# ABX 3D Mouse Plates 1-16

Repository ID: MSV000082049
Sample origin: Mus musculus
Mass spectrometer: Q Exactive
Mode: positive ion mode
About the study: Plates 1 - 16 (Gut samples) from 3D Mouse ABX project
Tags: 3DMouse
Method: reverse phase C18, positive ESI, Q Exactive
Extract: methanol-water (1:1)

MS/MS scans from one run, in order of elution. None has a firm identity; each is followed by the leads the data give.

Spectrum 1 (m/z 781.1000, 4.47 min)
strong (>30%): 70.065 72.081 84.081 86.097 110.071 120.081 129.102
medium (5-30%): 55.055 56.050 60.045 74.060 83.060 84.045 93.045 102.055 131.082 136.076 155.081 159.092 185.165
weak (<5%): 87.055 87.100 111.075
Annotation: By mass alone: 159.092 C10H11N2+, 155.081 C7H11N2O2+, 136.076 C8H10NO+, 131.082 C5H11N2O2+, 129.102 C6H13N2O+, 120.081 C8H10N+, 110.071 C5H8N3+, 102.055 C4H8NO2+, 93.045 C5H5N2+, 86.097 C5H12N+, 84.081 C5H10N+, 84.045 C4H6NO+, 83.060 C4H7N2+, 74.060 C3H8NO+, 72.081 C4H10N+, 70.065 C4H8N+, 60.045 C2H6NO+, 56.050 C3H6N+, 55.055 C4H7+. Commonly read as 120.081 (phenylalanine immonium), 110.071 (histidine immonium), 86.097 (leucine or isoleucine immonium), though other structures fit.

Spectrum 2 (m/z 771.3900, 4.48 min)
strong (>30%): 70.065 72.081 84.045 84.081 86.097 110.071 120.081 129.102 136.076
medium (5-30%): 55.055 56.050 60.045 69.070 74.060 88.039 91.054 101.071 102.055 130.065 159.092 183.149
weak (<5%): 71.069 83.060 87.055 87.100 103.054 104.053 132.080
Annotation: By mass alone: 159.092 C10H11N2+, 136.076 C8H10NO+, 130.065 C9H8N+, 129.102 C6H13N2O+, 120.081 C8H10N+, 110.071 C5H8N3+, 102.055 C4H8NO2+, 101.071 C4H9N2O+, 91.054 C7H7+, 88.039 C3H6NO2+, 86.097 C5H12N+, 84.081 C5H10N+, 84.045 C4H6NO+, 74.060 C3H8NO+, 72.081 C4H10N+, 70.065 C4H8N+, 69.070 C5H9+, 60.045 C2H6NO+, 56.050 C3H6N+, 55.055 C4H7+. Commonly read as 136.076 (tyrosine immonium), 120.081 (phenylalanine immonium), 110.071 (histidine immonium), though other structures fit.

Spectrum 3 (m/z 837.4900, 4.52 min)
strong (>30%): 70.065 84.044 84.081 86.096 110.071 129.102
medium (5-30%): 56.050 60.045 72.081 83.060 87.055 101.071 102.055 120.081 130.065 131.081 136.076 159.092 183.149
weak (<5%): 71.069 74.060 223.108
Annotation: By mass alone: 159.092 C10H11N2+, 136.076 C8H10NO+, 131.081 C5H11N2O2+, 130.065 C9H8N+, 129.102 C6H13N2O+, 120.081 C8H10N+, 110.071 C5H8N3+, 102.055 C4H8NO2+, 101.071 C4H9N2O+, 87.055 C3H7N2O+, 86.096 C5H12N+, 84.081 C5H10N+, 84.044 C4H6NO+, 83.060 C4H7N2+, 72.081 C4H10N+, 70.065 C4H8N+, 60.045 C2H6NO+, 56.050 C3H6N+. Commonly read as 159.092 (tryptophan immonium), 136.076 (tyrosine immonium), 120.081 (phenylalanine immonium), though other structures fit.

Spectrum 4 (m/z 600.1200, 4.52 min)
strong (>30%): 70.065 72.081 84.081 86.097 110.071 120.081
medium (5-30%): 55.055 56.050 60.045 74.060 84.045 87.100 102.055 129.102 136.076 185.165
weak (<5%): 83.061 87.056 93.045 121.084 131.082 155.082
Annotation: By mass alone: 136.076 C8H10NO+, 129.102 C6H13N2O+, 120.081 C8H10N+, 110.071 C5H8N3+, 102.055 C4H8NO2+, 86.097 C5H12N+, 84.081 C5H10N+, 84.045 C4H6NO+, 74.060 C3H8NO+, 72.081 C4H10N+, 70.065 C4H8N+, 60.045 C2H6NO+, 56.050 C3H6N+, 55.055 C4H7+. Commonly read as 120.081 (phenylalanine immonium), 110.071 (histidine immonium), 86.097 (leucine or isoleucine immonium), though other structures fit.

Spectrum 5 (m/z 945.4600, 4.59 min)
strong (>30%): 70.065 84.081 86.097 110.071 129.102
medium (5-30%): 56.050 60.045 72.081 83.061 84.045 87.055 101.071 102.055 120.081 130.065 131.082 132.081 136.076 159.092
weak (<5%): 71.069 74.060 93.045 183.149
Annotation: By mass alone: 159.092 C10H11N2+, 136.076 C8H10NO+, 132.081 C9H10N+, 131.082 C5H11N2O2+, 130.065 C9H8N+, 129.102 C6H13N2O+, 120.081 C8H10N+, 110.071 C5H8N3+, 102.055 C4H8NO2+, 101.071 C4H9N2O+, 87.055 C3H7N2O+, 86.097 C5H12N+, 84.081 C5H10N+, 84.045 C4H6NO+, 83.061 C4H7N2+, 72.081 C4H10N+, 70.065 C4H8N+, 60.045 C2H6NO+, 56.050 C3H6N+. Commonly read as 159.092 (tryptophan immonium), 136.076 (tyrosine immonium), 120.081 (phenylalanine immonium), though other structures fit.

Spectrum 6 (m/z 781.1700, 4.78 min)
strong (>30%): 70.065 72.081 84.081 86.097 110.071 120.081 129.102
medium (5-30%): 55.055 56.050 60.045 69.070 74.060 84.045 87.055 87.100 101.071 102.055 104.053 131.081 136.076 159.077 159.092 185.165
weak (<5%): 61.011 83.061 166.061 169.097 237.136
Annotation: By mass alone: 159.092 C10H11N2+, 159.077 C6H11N2O3+, 136.076 C8H10NO+, 131.081 C5H11N2O2+, 129.102 C6H13N2O+, 120.081 C8H10N+, 110.071 C5H8N3+, 102.055 C4H8NO2+, 101.071 C4H9N2O+, 87.055 C3H7N2O+, 86.097 C5H12N+, 84.081 C5H10N+, 84.045 C4H6NO+, 74.060 C3H8NO+, 72.081 C4H10N+, 70.065 C4H8N+, 69.070 C5H9+, 60.045 C2H6NO+, 56.050 C3H6N+, 55.055 C4H7+. Commonly read as 136.076 (tyrosine immonium), 120.081 (phenylalanine immonium), 110.071 (histidine immonium), though other structures fit.

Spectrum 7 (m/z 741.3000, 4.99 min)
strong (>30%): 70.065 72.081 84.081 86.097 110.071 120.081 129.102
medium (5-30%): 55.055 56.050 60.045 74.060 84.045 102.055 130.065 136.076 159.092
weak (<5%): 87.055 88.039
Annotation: By mass alone: 159.092 C10H11N2+, 136.076 C8H10NO+, 130.065 C9H8N+, 129.102 C6H13N2O+, 120.081 C8H10N+, 110.071 C5H8N3+, 102.055 C4H8NO2+, 86.097 C5H12N+, 84.081 C5H10N+, 84.045 C4H6NO+, 74.060 C3H8NO+, 72.081 C4H10N+, 70.065 C4H8N+, 60.045 C2H6NO+, 56.050 C3H6N+, 55.055 C4H7+. Commonly read as 136.076 (tyrosine immonium), 120.081 (phenylalanine immonium), 110.071 (histidine immonium), though other structures fit.

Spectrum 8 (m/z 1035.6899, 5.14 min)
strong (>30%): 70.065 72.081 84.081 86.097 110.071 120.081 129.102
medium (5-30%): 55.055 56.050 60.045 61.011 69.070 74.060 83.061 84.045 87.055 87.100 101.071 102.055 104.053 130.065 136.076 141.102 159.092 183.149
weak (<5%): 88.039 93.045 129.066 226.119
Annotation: By mass alone: 159.092 C10H11N2+, 141.102 C7H13N2O+, 136.076 C8H10NO+, 130.065 C9H8N+, 129.102 C6H13N2O+, 120.081 C8H10N+, 110.071 C5H8N3+, 102.055 C4H8NO2+, 101.071 C4H9N2O+, 87.055 C3H7N2O+, 86.097 C5H12N+, 84.081 C5H10N+, 84.045 C4H6NO+, 83.061 C4H7N2+, 74.060 C3H8NO+, 72.081 C4H10N+, 70.065 C4H8N+, 69.070 C5H9+, 60.045 C2H6NO+, 56.050 C3H6N+, 55.055 C4H7+. Commonly read as 159.092 (tryptophan immonium), 136.076 (tyrosine immonium), 120.081 (phenylalanine immonium), though other structures fit.

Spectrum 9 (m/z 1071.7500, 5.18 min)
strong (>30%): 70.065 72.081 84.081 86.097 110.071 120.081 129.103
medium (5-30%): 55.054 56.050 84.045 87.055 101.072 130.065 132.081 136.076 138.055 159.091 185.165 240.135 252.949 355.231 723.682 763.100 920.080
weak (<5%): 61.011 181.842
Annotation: By mass alone: 159.091 C10H11N2+, 138.055 C7H8NO2+, 136.076 C8H10NO+, 132.081 C9H10N+, 130.065 C9H8N+, 129.103 C6H13N2O+, 120.081 C8H10N+, 110.071 C5H8N3+, 101.072 C4H9N2O+, 87.055 C3H7N2O+, 86.097 C5H12N+, 84.081 C5H10N+, 84.045 C4H6NO+, 72.081 C4H10N+, 70.065 C4H8N+, 56.050 C3H6N+, 55.054 C4H7+. Commonly read as 136.076 (tyrosine immonium), 120.081 (phenylalanine immonium), 110.071 (histidine immonium), though other structures fit.

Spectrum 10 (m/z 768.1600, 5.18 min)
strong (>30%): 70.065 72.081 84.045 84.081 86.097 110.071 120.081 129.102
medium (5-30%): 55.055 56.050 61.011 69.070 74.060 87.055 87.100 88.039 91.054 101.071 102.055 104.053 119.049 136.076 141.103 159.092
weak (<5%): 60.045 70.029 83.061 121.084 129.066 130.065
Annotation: By mass alone: 159.092 C10H11N2+, 141.103 C7H13N2O+, 136.076 C8H10NO+, 129.102 C6H13N2O+, 120.081 C8H10N+, 110.071 C5H8N3+, 102.055 C4H8NO2+, 101.071 C4H9N2O+, 91.054 C7H7+, 88.039 C3H6NO2+, 87.055 C3H7N2O+, 86.097 C5H12N+, 84.081 C5H10N+, 84.045 C4H6NO+, 74.060 C3H8NO+, 72.081 C4H10N+, 70.065 C4H8N+, 69.070 C5H9+, 56.050 C3H6N+, 55.055 C4H7+. Commonly read as 136.076 (tyrosine immonium), 120.081 (phenylalanine immonium), 110.071 (histidine immonium), though other structures fit.

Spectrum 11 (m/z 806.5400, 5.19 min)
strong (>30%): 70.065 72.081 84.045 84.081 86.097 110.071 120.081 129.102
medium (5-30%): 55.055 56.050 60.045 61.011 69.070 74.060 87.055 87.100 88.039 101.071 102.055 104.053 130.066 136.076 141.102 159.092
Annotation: By mass alone: 159.092 C10H11N2+, 141.102 C7H13N2O+, 136.076 C8H10NO+, 130.066 C9H8N+, 129.102 C6H13N2O+, 120.081 C8H10N+, 110.071 C5H8N3+, 102.055 C4H8NO2+, 101.071 C4H9N2O+, 88.039 C3H6NO2+, 87.055 C3H7N2O+, 86.097 C5H12N+, 84.081 C5H10N+, 84.045 C4H6NO+, 74.060 C3H8NO+, 72.081 C4H10N+, 70.065 C4H8N+, 69.070 C5H9+, 60.045 C2H6NO+, 56.050 C3H6N+, 55.055 C4H7+. Commonly read as 136.076 (tyrosine immonium), 120.081 (phenylalanine immonium), 110.071 (histidine immonium), though other structures fit.

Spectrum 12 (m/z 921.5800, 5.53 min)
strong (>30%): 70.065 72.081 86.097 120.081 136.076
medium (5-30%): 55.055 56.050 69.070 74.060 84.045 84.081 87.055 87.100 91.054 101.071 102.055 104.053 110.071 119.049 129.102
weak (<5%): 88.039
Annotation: By mass alone: 136.076 C8H10NO+, 129.102 C6H13N2O+, 120.081 C8H10N+, 110.071 C5H8N3+, 102.055 C4H8NO2+, 101.071 C4H9N2O+, 91.054 C7H7+, 87.055 C3H7N2O+, 86.097 C5H12N+, 84.081 C5H10N+, 84.045 C4H6NO+, 74.060 C3H8NO+, 72.081 C4H10N+, 70.065 C4H8N+, 69.070 C5H9+, 56.050 C3H6N+, 55.055 C4H7+. Commonly read as 136.076 (tyrosine immonium), 120.081 (phenylalanine immonium), 110.071 (histidine immonium), though other structures fit.

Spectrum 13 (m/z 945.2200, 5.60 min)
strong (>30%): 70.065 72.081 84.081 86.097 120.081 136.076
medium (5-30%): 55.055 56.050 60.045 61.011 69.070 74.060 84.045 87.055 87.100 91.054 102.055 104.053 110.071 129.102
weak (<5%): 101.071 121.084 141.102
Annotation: By mass alone: 136.076 C8H10NO+, 129.102 C6H13N2O+, 120.081 C8H10N+, 110.071 C5H8N3+, 102.055 C4H8NO2+, 91.054 C7H7+, 87.055 C3H7N2O+, 86.097 C5H12N+, 84.081 C5H10N+, 84.045 C4H6NO+, 74.060 C3H8NO+, 72.081 C4H10N+, 70.065 C4H8N+, 69.070 C5H9+, 60.045 C2H6NO+, 56.050 C3H6N+, 55.055 C4H7+. Commonly read as 136.076 (tyrosine immonium), 120.081 (phenylalanine immonium), 110.071 (histidine immonium), though other structures fit.

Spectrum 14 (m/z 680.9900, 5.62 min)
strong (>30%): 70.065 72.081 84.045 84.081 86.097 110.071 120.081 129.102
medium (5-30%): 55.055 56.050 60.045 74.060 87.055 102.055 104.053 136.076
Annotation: By mass alone: 136.076 C8H10NO+, 129.102 C6H13N2O+, 120.081 C8H10N+, 110.071 C5H8N3+, 102.055 C4H8NO2+, 87.055 C3H7N2O+, 86.097 C5H12N+, 84.081 C5H10N+, 84.045 C4H6NO+, 74.060 C3H8NO+, 72.081 C4H10N+, 70.065 C4H8N+, 60.045 C2H6NO+, 56.050 C3H6N+, 55.055 C4H7+. Commonly read as 120.081 (phenylalanine immonium), 110.071 (histidine immonium), 86.097 (leucine or isoleucine immonium), though other structures fit.

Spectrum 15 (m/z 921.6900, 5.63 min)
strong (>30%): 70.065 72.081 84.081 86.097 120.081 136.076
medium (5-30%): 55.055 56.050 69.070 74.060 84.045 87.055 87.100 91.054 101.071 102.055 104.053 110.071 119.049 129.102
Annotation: Tentatively the lipid FA 20:4 amide of arginine (C26H44N4O3, [2M+H]+). Another ion of the same compound would help confirm this.
Fragment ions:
- 55.055: C4H7+
- 56.050: C3H6N+
- 69.070: C5H9+
- 70.065: C4H8N+
- 72.081: C4H10N+
- 74.060: C3H8NO+
- 84.045: C4H6NO+
- 84.081: C5H10N+
- 86.097: C5H12N+
- 87.055: C3H7N2O+
- 91.054: C7H7+
- 101.071: C4H9N2O+
- 102.055: C4H8NO2+
- 110.071: C5H8N3+
- 119.049: C8H7O+
- 120.081: C8H10N+
- 129.102: C6H13N2O+
- 136.076: C8H10NO+

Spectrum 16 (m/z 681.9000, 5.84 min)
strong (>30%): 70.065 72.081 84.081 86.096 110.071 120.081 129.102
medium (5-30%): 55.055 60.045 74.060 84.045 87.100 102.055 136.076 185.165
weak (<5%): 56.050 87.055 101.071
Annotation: By mass alone: 136.076 C8H10NO+, 129.102 C6H13N2O+, 120.081 C8H10N+, 110.071 C5H8N3+, 102.055 C4H8NO2+, 86.096 C5H12N+, 84.081 C5H10N+, 84.045 C4H6NO+, 74.060 C3H8NO+, 72.081 C4H10N+, 70.065 C4H8N+, 60.045 C2H6NO+, 55.055 C4H7+. Commonly read as 120.081 (phenylalanine immonium), 110.071 (histidine immonium), 86.096 (leucine or isoleucine immonium), though other structures fit.
